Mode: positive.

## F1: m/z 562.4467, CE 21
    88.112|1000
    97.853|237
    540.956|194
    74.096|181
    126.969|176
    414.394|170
Tentative composition C34H60NO5+. RT 1213 s.
Fragment ions: m/z 74.096 C4H12N+ | m/z 88.112 C5H14N+ | m/z 414.394 C25H52NO3+ (loss of C9H8O2)

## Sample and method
Organism: Homo sapiens; human cytomegalovirus
MS platform: Thermo Orbitrap Exploris 240
Preparation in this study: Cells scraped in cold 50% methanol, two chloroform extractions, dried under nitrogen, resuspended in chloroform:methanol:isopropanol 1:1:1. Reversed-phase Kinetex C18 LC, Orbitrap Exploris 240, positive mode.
Sample: material: cultured primary fibroblast cells; treatment: HCMV infection with phosphonoacetic acid; dose: 100 ug/mL; time: 72 hours post infection; strain: primary human foreskin fibroblasts (HFF); method: positive mode, reversed phase C18
Dataset: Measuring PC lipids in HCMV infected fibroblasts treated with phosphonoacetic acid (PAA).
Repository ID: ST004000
